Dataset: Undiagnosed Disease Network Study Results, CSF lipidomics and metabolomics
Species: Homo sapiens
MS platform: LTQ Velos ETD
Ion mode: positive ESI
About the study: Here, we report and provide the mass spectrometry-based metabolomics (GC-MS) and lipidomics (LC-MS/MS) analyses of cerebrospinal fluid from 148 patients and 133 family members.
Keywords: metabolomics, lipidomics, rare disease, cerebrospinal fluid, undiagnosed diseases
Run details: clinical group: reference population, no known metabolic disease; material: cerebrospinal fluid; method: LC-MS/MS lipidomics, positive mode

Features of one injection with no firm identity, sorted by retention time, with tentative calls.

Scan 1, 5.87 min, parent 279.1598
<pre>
149.0238: 100.0 (C8H5O3+ loss of C8H18O)
</pre>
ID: [M+H]+ of C16H22O4; a weak lead is Dibutyl phthalate, CCCCOC(=O)c1ccccc1C(=O)OCCCC or something close to it. Class: Benzene and substituted derivatives. Confidence 0.53.
Candidates for C16H22O4 [M+H]+, with the chance of each: Dibutyl phthalate, CCCCOC(=O)c1ccccc1C(=O)OCCCC, p=0.37; Octyl hydrogen phthalate, CCCCCCCCOC(=O)c1ccccc1C(=O)O, p=0.05; Diisobutyl phthalate, CC(C)COC(=O)c1ccccc1C(=O)OCC(C)C, p=0.05; none of these, p=0.53

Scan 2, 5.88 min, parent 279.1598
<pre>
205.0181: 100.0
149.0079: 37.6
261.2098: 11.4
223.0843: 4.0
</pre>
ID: Composition C16H23O4+; not identified further. This scan alone may not settle the call. Some main peaks are unassigned, so the spectrum may be mixed.

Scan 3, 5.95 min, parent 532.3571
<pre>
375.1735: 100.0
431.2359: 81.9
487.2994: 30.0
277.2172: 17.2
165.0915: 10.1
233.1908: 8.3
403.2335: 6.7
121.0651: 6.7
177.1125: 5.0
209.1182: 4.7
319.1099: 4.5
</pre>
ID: Precursor loses C2H7N to 487.2994. Small ions: 165.0915 C10H13O2+, 121.0651 C8H9O+. Ranked ion formulas (unconfirmed): C30H50N3O3S+ (score 0.23, explains 85%).

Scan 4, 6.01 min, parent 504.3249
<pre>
375.1733: 100.0 (C21H28O4P+ loss of C8H19N)
431.2358: 67.0 (C25H36O4P+ loss of C4H11N)
487.2995: 19.3 (C29H44O4P+ loss of NH3)
319.1106: 4.8 (C17H20O4P+ loss of C12H27N)
</pre>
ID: Tentative composition C29H47NO4P+. Confidence 0.59.
Candidates for C29H43O4P [M+NH4]+, with the chance of each: CC(C)(C)c1cc2c(c(C(C)(C)C)c1)OP(=O)(O)Oc1c(cc(C(C)(C)C)cc1C(C)(C)C)C2, p=0.47; none of these, p=0.53

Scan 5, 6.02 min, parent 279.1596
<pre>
149.0238: 100.0 (C8H5O3+ loss of C8H18O)
279.1555: 8.1
</pre>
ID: [M+H]+ of C16H22O4; probably Dibutyl phthalate, CCCCOC(=O)c1ccccc1C(=O)OCCCC or a near isomer. Class: Benzene and substituted derivatives. This scan alone may not settle the call. Confidence 0.73.
Candidates for C16H22O4 [M+H]+, with the chance of each: Dibutyl phthalate, CCCCOC(=O)c1ccccc1C(=O)OCCCC, p=0.73; Diisobutyl phthalate, CC(C)COC(=O)c1ccccc1C(=O)OCC(C)C, p=0.06; none of these, p=0.21

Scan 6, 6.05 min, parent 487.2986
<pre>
375.1736: 100.0 (C21H28O4P+ loss of C8H16)
319.1105: 19.2 (C17H20O4P+ loss of C12H24)
431.2360: 14.7 (C25H36O4P+ loss of C4H8)
</pre>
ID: [M+H]+ of C29H43O4P; best candidate, uncertain: CC(C)(C)c1cc2c(c(C(C)(C)C)c1)OP(=O)(O)Oc1c(cc(C(C)(C)C)cc1C(C)(C)C)C2. Class: Organic phosphoric acids and derivatives. Confidence 0.54.
Candidates for C29H43O4P [M+H]+, with the chance of each: CC(C)(C)c1cc2c(c(C(C)(C)C)c1)OP(=O)(O)Oc1c(cc(C(C)(C)C)cc1C(C)(C)C)C2, p=0.54; CC(C)(C)c1ccc2c(C(C)(C)C)c1Cc1c(C(C)(C)C)ccc(c1C(C)(C)C)OP(=O)(O)O2, p=0.04; COP1(=O)Oc2c(cc(C(C)(C)C)cc2C(C)(C)C)-c2cc(C(C)(C)C)cc(C(C)(C)C)c2O1, p=0.04; CC(C)(C)c1cc2c(c(C(C)(C)C)c1)Cc1c(cc(C(C)(C)C)cc1C(C)(C)C)OP(=O)(O)O2, p=0.04; none of these, p=0.34

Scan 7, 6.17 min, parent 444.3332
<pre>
315.1814: 100.0 (C16H27O6+ (piece *c1ccc(OCCOCCOCCOCCOCCO)cc1))
133.0864: 49.9
165.0916: 49.5 (C10H13O2+)
121.0652: 34.9 (C8H9O+)
277.2172: 31.0
209.1180: 24.9 (C12H17O3+)
233.1908: 17.9 (C16H25O+ (piece *CCOc1ccc(C(C)(C)CC(C)(C)C)cc1))
427.3074: 11.4 (C24H43O6+ loss of NH3)
177.1127: 11.3
227.1290: 7.4 (C12H19O4+)
271.1550: 6.8 (C14H23O5+ loss of C10H23NO)
147.0810: 6.6 (C10H11O+)
</pre>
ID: [M+NH4]+ of C24H42O6, probably CC(C)(C)CC(C)(C)c1ccc(OCCOCCOCCOCCOCCO)cc1. Class: Benzene and substituted derivatives. Confidence 0.71.
Candidates for C24H42O6 [M+NH4]+, with the chance of each: CC(C)(C)CC(C)(C)c1ccc(OCCOCCOCCOCCOCCO)cc1, p=0.71; CCCCCC(C)(C)c1ccc(OCCOCCOCCOCCOCCO)cc1, p=0.04; none of these, p=0.25

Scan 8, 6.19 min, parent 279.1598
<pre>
149.0238: 100.0 (C8H5O3+ loss of C8H18O)
261.2227: 4.6
</pre>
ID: [M+H]+ of C16H22O4; a weak lead is Dibutyl phthalate, CCCCOC(=O)c1ccccc1C(=O)OCCCC or something close to it. Class: Benzene and substituted derivatives. Confidence 0.51.
Candidates for C16H22O4 [M+H]+, with the chance of each: Dibutyl phthalate, CCCCOC(=O)c1ccccc1C(=O)OCCCC, p=0.51; Diisobutyl phthalate, CC(C)COC(=O)c1ccccc1C(=O)OCC(C)C, p=0.07; MEHP, CCCCC(CC)COC(=O)c1ccccc1C(=O)O, p=0.05; none of these, p=0.37

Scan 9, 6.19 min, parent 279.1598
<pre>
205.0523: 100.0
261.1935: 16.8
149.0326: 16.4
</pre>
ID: Composition C16H23O4+; not identified further. This scan alone may not settle the call. Some main peaks are unassigned, so the spectrum may be mixed.

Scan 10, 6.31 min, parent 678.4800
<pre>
133.0865: 100.0 (C6H13O3+)
291.2332: 86.5 (C19H31O2+)
247.2068: 42.8 (C17H27O+)
177.1129: 29.2 (C8H17O4+)
165.0918: 20.3 (C10H13O2+)
121.0652: 11.0 (C8H9O+)
147.0811: 10.6 (C10H11O+)
273.2226: 10.4 (C19H29O+)
131.0709: 9.9 (C6H11O3+)
209.1181: 9.9 (C12H17O3+)
335.2595: 9.9 (C21H35O3+)
661.4548: 6.7 (C35H65O11+ loss of NH3)
191.1074: 6.6 (C12H15O2+)
175.0973: 6.5 (C8H15O4+)
221.1395: 6.1 (C10H21O5+)
149.0967: 5.1 (C10H13O+)
317.2486: 4.5 (C21H33O2+)
289.2539: 4.0 (C20H33O+)
</pre>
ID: [M+NH4]+ of C35H64O11; a weak lead is CCCCCCCCCc1ccc(OCCOCCOCCOCCOCCOCCOCCOCCOCCOCCO)cc1 or something close to it. Class: Phenol ethers. Confidence 0.53.
Candidates for C35H64O11 [M+NH4]+, with the chance of each: CCCCCCCCCc1ccc(OCCOCCOCCOCCOCCOCCOCCOCCOCCOCCO)cc1, p=0.34; CC(C)CC(C)CC(C)c1ccc(OCCOCCOCCOCCOCCOCCOCCOCCOCCOCCO)cc1, p=0.06; CCC(C)CCC(CC)c1ccc(OCCOCCOCCOCCOCCOCCOCCOCCOCCOCCO)cc1, p=0.06; CCCCCCC(C)(C)c1ccc(OCCOCCOCCOCCOCCOCCOCCOCCOCCOCCO)cc1, p=0.04; CC(C)CCCCCCc1ccc(OCCOCCOCCOCCOCCOCCOCCOCCOCCOCCO)cc1, p=0.03; none of these, p=0.47

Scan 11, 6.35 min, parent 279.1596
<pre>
149.0238: 100.0 (C8H5O3+ loss of C8H18O)
279.1570: 9.6 (C16H23O4+ (precursor))
261.2218: 4.4
</pre>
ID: [M+H]+ of C16H22O4; a weak lead is Dibutyl phthalate, CCCCOC(=O)c1ccccc1C(=O)OCCCC or something close to it. Class: Benzene and substituted derivatives. Confidence 0.51.
Candidates for C16H22O4 [M+H]+, with the chance of each: Dibutyl phthalate, CCCCOC(=O)c1ccccc1C(=O)OCCCC, p=0.51; Diisobutyl phthalate, CC(C)COC(=O)c1ccccc1C(=O)OCC(C)C, p=0.07; MEHP, CCCCC(CC)COC(=O)c1ccccc1C(=O)O, p=0.05; none of these, p=0.37

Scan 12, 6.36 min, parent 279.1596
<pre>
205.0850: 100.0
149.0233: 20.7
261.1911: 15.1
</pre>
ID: Composition C16H23O4+; not identified further. This scan alone may not settle the call.

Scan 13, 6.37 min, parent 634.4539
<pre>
133.0864: 100.0 (C6H13O3+)
291.2329: 92.1 (C19H31O2+)
247.2065: 59.2 (C17H27O+)
165.0916: 29.2 (C10H13O2+)
177.1127: 23.8 (C8H17O4+)
121.0651: 22.6 (C8H9O+)
147.0809: 14.6 (C10H11O+)
209.1179: 11.3 (C12H17O3+)
149.0966: 7.1 (C10H13O+)
273.2222: 7.0 (C19H29O+)
191.1073: 6.0 (C12H15O2+)
131.0707: 6.0 (C6H11O3+)
335.2592: 5.9 (C21H35O3+)
163.1124: 5.2 (C11H15O+)
289.2536: 4.2 (C20H33O+)
</pre>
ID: [M+NH4]+ of C33H60O10; best candidate, uncertain: Nonoxynol-9, CCCCCCCCCc1ccc(OCCOCCOCCOCCOCCOCCOCCOCCOCCO)cc1. Class: Phenol ethers. Confidence 0.52.
Candidates for C33H60O10 [M+NH4]+, with the chance of each: Nonoxynol-9, CCCCCCCCCc1ccc(OCCOCCOCCOCCOCCOCCOCCOCCOCCO)cc1, p=0.52; CCC(C)CCC(CC)c1ccc(OCCOCCOCCOCCOCCOCCOCCOCCOCCO)cc1, p=0.07; CCC(C)CC(C)(CC)c1ccc(OCCOCCOCCOCCOCCOCCOCCOCCOCCO)cc1, p=0.06; CCCCCCC(C)(C)c1ccc(OCCOCCOCCOCCOCCOCCOCCOCCOCCO)cc1, p=0.05; none of these, p=0.30

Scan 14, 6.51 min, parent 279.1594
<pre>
149.0238: 100.0 (C8H5O3+ loss of C8H18O)
279.1570: 9.4 (C16H23O4+ (precursor))
</pre>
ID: C16H23O4+; most likely C16H22O4 as [M+H]+. No structure assigned. Class: Benzene and substituted derivatives. This scan alone may not settle the call. Confidence 0.90.
Candidates for C16H22O4 [M+H]+, with the chance of each: Dibutyl phthalate, CCCCOC(=O)c1ccccc1C(=O)OCCCC, p=0.24; Octyl hydrogen phthalate, CCCCCCCCOC(=O)c1ccccc1C(=O)O, p=0.05; Diisobutyl phthalate, CC(C)COC(=O)c1ccccc1C(=O)OCC(C)C, p=0.04; none of these, p=0.67

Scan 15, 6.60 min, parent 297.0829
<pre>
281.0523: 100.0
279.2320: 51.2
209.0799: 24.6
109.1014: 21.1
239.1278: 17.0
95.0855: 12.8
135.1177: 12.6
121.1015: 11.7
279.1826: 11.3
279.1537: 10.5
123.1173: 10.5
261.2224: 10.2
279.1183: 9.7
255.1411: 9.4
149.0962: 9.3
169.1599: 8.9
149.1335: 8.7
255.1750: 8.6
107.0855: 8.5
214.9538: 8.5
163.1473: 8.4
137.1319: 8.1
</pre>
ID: Likely siloxane background ion. This scan alone may not settle the call. Confidence 0.93.

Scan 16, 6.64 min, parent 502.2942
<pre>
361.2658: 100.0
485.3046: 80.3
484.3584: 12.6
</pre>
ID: Tentative composition C25H45NO7P+. Confidence 0.51.

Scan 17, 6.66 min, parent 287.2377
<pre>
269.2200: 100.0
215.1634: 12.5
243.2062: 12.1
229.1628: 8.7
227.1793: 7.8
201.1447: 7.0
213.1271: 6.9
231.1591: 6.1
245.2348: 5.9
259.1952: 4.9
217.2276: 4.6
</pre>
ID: Composition C20H31O+; not identified further. This scan alone may not settle the call. Some main peaks are unassigned, so the spectrum may be mixed.

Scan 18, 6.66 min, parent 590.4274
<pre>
133.0864: 100.0
291.2329: 83.2 (C19H31O2+)
247.2064: 55.8 (C17H27O+)
165.0916: 41.2 (C10H13O2+)
121.0651: 29.7 (C8H9O+)
177.1127: 24.5
147.0809: 16.7 (C10H11O+)
209.1180: 14.8 (C12H17O3+)
149.0966: 8.9 (C10H13O+)
191.1073: 5.8 (C12H15O2+)
447.2609: 5.3 (C22H39O9+ loss of C9H21N)
273.2221: 5.2 (C19H29O+)
163.1122: 4.8 (C11H15O+)
131.0707: 4.7 (C6H11O3+)
335.2589: 4.5
</pre>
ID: [M+NH4]+ of C31H56O9; a weak lead is CCCCCCCCCc1ccc(OCCOCCOCCOCCOCCOCCOCCOCCO)cc1 or something close to it. Confidence 0.52.
Candidates for C31H56O9 [M+NH4]+, with the chance of each: CCCCCCCCCc1ccc(OCCOCCOCCOCCOCCOCCOCCOCCO)cc1, p=0.32; CCCCCCC(C)(C)c1ccc(OCCOCCOCCOCCOCCOCCOCCOCCO)cc1, p=0.06; CCC(C)CCC(CC)c1ccc(OCCOCCOCCOCCOCCOCCOCCOCCO)cc1, p=0.04; CCCCC(CCCC)c1ccc(OCCOCCOCCOCCOCCOCCOCCOCCO)cc1, p=0.04; CCCCCC(C)(CC)c1ccc(OCCOCCOCCOCCOCCOCCOCCOCCO)cc1, p=0.03; none of these, p=0.51

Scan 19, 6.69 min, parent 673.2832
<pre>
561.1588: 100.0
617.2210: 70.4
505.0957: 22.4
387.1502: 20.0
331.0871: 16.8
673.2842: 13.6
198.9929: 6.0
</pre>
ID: Precursor loses C4H8 to 617.2210. Ranked ion formulas (unconfirmed): C33H46NaO13+ (score 0.40, explains 94%).

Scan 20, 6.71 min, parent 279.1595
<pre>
149.0239: 100.0 (C8H5O3+ loss of C8H18O)
279.1576: 8.4 (C16H23O4+ (precursor))
</pre>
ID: [M+H]+ of C16H22O4; a weak lead is Dibutyl phthalate, CCCCOC(=O)c1ccccc1C(=O)OCCCC or something close to it. Class: Benzene and substituted derivatives. Confidence 0.52.
Candidates for C16H22O4 [M+H]+, with the chance of each: Dibutyl phthalate, CCCCOC(=O)c1ccccc1C(=O)OCCCC, p=0.52; Diisobutyl phthalate, CC(C)COC(=O)c1ccccc1C(=O)OCC(C)C, p=0.07; MEHP, CCCCC(CC)COC(=O)c1ccccc1C(=O)O, p=0.05; none of these, p=0.36

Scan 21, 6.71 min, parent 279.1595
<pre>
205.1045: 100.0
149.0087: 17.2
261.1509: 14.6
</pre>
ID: Composition C16H23O4+; not identified further. This scan alone may not settle the call. Some main peaks are unassigned, so the spectrum may be mixed.

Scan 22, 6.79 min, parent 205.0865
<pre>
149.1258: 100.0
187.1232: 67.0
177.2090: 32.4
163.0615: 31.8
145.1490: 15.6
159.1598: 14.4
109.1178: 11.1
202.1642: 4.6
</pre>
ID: Tentative composition C12H13O3+. This scan alone may not settle the call. Some main peaks are unassigned, so the spectrum may be mixed.
